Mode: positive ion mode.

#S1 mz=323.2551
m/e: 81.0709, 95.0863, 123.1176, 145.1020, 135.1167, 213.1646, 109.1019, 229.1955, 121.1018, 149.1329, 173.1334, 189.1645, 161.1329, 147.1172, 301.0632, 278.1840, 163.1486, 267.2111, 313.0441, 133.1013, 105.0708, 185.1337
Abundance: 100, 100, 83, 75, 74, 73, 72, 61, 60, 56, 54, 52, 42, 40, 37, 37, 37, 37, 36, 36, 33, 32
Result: Best ion formula, uncertain: C18H36NaO3+. This spectrum alone may not be enough to confirm it. It comes off at 6.8 min.
Peak formulas, by exact mass: 163.1486 C12H19+; 161.1329 C12H17+; 149.1329 C11H17+; 147.1172 C11H15+; 135.1167 C10H15+; 133.1013 C10H13+; 123.1176 C9H15+; 121.1018 C9H13+; 109.1019 C8H13+; 105.0708 C8H9+; 95.0863 C7H11+; 81.0709 C6H9+

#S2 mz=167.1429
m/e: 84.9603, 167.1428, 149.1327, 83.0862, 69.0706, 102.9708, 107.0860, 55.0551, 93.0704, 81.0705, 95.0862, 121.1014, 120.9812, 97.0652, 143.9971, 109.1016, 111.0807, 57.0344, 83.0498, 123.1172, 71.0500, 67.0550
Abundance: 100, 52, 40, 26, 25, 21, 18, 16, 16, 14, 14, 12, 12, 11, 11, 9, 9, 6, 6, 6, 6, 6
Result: Ion formula C11H19O+; adduct and structure open. It comes off at 6.9 min.
Peak formulas, by exact mass: 167.1428 C11H19O+ precursor; 149.1327 C11H17+ (loss of H2O); 123.1172 C9H15+ (loss of C2H4O); 121.1014 C9H13+ (loss of C2H6O); 111.0807 C7H11O+ (loss of C4H8); 109.1016 C8H13+ (loss of C3H6O); 107.0860 C8H11+ (loss of C3H8O); 97.0652 C6H9O+ (loss of C5H10); 95.0862 C7H11+ (loss of C4H8O); 93.0704 C7H9+ (loss of C4H10O); 83.0862 C6H11+ (loss of C5H8O); 83.0498 C5H7O+ (loss of C6H12); 81.0705 C6H9+ (loss of C5H10O); 71.0500 C4H7O+ (loss of C7H12); 69.0706 C5H9+ (loss of C6H10O); 67.0550 C5H7+; 57.0344 C3H5O+; 55.0551 C4H7+

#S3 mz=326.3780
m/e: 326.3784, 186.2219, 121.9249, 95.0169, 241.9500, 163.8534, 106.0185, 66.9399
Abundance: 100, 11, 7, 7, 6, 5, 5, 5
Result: [M]+ of C22H48N; a weak lead is Didecyl-dimethylammonium, CCCCCCCCCC[N+](C)(C)CCCCCCCCCC or something close to it. It comes off at 7.2 min.

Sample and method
Source: Rattus norvegicus
Instrument: Q Exactive
Study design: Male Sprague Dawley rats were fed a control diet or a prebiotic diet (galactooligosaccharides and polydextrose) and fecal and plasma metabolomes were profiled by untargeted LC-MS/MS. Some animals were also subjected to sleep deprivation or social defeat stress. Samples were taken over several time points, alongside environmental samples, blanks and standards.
Sample: sleep: sleep deprivation; method: C18 reverse phase, positive mode, Q Exactive; material: feces; treatment: prebiotic diet (GOS and polydextrose); latitude and longitude as deposited: 42.06 N, 87.67 W; time: time point 4; extract: methanol-water methanol-water (1:1); strain: Sprague Dawley
Title: ONR Primary - Stool and Plasma
Tags: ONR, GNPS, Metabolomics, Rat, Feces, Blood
